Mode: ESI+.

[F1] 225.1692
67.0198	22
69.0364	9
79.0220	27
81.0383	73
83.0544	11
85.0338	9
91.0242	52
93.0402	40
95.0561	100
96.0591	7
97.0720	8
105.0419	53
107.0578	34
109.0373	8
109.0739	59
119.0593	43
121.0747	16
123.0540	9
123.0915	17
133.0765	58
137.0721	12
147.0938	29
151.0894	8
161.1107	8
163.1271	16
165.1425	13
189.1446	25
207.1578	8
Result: Fragments with one fitting formula: 123.0915 C7H11N2+. No confident formula. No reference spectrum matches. Elutes at 145 s.

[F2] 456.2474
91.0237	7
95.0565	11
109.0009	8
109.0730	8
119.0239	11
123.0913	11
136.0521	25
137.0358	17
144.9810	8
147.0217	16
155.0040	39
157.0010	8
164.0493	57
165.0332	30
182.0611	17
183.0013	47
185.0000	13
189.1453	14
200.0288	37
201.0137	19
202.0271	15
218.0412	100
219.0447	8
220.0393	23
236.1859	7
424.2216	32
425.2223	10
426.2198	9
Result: Losses from the precursor: CH4O to 424.2216. Fragments with one fitting formula: 123.0913 C7H11N2+. No confident formula. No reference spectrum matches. Elutes at 125 s.

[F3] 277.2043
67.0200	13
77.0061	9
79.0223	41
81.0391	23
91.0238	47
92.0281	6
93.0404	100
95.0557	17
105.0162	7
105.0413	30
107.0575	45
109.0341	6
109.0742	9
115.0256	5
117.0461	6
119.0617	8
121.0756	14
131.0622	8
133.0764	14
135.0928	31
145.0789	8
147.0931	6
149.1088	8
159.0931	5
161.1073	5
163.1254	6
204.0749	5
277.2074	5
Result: Fragments with one fitting formula: 133.0764 C8H9N2+. No confident formula. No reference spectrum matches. Elutes at 100 s.

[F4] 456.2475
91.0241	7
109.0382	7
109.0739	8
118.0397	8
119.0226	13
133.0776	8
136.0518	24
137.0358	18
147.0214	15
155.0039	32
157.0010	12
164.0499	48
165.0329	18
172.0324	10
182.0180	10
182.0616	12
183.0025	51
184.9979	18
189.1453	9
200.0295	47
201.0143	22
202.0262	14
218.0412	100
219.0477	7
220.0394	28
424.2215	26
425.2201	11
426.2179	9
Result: Losses from the precursor: CH4O to 424.2215. Fragments with one fitting formula: 118.0397 C6H4N3+. No confident formula. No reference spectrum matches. Elutes at 123 s.

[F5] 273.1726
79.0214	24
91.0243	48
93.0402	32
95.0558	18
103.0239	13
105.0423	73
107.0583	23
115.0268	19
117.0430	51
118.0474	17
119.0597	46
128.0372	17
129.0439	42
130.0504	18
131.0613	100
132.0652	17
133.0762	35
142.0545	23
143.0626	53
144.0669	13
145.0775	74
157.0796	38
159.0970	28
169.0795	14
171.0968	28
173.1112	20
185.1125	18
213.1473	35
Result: Fragments with one fitting formula: 133.0762 C8H9N2+. No confident formula. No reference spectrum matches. Elutes at 65 s.

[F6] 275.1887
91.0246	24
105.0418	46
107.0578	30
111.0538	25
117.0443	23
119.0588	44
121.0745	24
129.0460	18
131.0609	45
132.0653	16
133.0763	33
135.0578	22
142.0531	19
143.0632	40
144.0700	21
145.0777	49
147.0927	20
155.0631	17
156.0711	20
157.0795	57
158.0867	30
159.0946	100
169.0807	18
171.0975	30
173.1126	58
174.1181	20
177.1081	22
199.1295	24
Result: Fragments with one fitting formula: 133.0763 C8H9N2+, 131.0609 C8H7N2+. No confident formula. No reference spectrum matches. Elutes at 50 s.

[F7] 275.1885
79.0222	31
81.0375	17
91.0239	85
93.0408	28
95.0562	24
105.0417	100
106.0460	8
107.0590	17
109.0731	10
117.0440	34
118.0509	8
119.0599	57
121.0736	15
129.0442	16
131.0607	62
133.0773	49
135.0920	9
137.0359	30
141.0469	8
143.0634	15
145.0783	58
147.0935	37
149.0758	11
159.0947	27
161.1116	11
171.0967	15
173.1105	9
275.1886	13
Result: Fragments with one fitting formula: 135.0920 C8H11N2+, 131.0607 C8H7N2+. No confident formula. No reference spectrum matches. Elutes at 81 s.

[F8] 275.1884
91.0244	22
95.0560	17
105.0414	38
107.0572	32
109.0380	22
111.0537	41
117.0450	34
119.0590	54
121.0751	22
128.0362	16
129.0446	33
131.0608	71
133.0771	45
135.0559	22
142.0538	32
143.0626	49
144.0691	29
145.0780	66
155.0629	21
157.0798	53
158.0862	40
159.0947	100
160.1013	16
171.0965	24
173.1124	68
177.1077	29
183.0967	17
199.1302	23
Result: Fragments with one fitting formula: 131.0608 C8H7N2+, 129.0446 C8H5N2+, 117.0450 C7H5N2+. No confident formula. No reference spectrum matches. Elutes at 51 s.

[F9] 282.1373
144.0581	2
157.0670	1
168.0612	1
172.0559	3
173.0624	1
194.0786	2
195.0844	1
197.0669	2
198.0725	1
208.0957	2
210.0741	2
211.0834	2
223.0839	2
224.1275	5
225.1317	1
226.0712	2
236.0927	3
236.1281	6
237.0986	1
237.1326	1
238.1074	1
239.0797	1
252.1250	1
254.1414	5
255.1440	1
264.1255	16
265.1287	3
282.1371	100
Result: Losses from the precursor: H2O to 264.1255, CO to 254.1414. No confident formula. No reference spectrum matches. Elutes at 15 s.

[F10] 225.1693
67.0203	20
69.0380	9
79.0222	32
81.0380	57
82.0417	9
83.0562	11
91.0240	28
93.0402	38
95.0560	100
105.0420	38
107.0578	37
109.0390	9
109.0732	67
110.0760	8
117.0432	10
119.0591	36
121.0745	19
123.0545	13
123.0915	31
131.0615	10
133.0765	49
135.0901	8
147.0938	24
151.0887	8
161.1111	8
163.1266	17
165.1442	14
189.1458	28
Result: Fragments with one fitting formula: 123.0915 C7H11N2+, 109.0390 C5H5N2O+. No confident formula. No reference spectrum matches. Elutes at 140 s.

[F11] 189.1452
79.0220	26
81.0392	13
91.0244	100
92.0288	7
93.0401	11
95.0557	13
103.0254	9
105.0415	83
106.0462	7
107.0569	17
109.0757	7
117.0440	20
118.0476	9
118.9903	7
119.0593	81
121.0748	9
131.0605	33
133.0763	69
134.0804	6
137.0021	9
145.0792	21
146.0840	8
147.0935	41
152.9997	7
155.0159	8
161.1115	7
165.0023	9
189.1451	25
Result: No confident formula. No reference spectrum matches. Elutes at 146 s.

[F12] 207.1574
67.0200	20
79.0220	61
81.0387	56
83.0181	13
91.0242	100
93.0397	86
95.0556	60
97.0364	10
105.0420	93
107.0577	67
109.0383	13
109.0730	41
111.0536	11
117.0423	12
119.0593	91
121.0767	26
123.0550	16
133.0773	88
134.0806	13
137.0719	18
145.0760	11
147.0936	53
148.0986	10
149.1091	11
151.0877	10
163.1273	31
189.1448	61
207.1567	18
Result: No confident formula. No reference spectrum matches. Elutes at 141 s.

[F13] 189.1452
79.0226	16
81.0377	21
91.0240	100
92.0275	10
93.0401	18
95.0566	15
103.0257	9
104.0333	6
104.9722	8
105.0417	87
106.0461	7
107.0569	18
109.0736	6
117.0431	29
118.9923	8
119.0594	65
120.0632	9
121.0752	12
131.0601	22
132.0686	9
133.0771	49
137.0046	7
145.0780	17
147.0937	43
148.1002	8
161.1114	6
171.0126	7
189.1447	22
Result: No confident formula. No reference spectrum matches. Elutes at 147 s.

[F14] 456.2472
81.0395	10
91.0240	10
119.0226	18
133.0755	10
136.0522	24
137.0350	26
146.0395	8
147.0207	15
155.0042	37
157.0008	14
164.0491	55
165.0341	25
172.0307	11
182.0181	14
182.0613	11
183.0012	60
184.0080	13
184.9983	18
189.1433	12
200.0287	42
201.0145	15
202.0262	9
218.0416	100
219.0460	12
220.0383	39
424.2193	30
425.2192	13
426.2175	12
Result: Losses from the precursor: CH4O to 424.2193. Fragments with one fitting formula: 133.0755 C8H9N2+. No confident formula. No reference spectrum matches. Elutes at 127 s.

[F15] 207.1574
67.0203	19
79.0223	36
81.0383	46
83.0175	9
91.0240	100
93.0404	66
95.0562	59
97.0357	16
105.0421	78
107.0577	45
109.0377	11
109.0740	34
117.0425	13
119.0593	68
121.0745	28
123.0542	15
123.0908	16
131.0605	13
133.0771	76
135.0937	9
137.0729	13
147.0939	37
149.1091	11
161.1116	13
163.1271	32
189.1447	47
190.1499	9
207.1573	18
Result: No confident formula. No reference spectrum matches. Elutes at 143 s.

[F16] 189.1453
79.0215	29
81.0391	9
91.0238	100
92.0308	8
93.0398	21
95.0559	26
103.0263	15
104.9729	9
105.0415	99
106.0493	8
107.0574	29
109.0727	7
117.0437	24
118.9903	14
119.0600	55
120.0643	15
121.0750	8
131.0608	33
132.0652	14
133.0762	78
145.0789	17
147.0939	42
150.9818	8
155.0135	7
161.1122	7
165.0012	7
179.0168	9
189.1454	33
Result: No confident formula. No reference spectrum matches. Elutes at 142 s.

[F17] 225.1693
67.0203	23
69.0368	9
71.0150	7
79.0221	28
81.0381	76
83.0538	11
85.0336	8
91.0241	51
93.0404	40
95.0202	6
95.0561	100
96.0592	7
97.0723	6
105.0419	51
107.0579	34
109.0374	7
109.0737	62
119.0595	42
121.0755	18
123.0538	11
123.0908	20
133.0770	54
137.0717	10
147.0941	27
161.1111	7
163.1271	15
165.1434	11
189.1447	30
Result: Fragments with one fitting formula: 121.0755 C7H9N2+. No confident formula. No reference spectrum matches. Elutes at 146 s.

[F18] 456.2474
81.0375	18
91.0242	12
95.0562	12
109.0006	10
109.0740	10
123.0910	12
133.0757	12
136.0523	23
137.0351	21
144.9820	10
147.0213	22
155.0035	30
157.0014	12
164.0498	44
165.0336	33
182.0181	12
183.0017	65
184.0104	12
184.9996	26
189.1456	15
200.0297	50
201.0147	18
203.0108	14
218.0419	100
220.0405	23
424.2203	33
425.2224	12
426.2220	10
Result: Losses from the precursor: CH4O to 424.2203. Fragments with one fitting formula: 133.0757 C8H9N2+. No confident formula. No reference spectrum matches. Elutes at 128 s.

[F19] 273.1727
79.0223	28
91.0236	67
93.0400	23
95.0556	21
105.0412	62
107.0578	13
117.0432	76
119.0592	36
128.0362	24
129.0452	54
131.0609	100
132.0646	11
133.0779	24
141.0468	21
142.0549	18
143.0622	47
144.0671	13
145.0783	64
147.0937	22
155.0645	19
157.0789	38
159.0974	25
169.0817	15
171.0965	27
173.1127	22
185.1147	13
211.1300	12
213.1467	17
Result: Fragments with one fitting formula: 131.0609 C8H7N2+, 129.0452 C8H5N2+. No confident formula. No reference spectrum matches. Elutes at 68 s.

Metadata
Organism or sample type: Lyngbya sp.
MS platform: impact HD
Extract: dichloromethane-methanol (2:1)
Material: cyanobacterial biomass
Setting: Palmyra Atoll
Latitude and longitude as deposited: 5.89 N, 162.10 W
Project: Moorena bouillonii extracts
MassIVE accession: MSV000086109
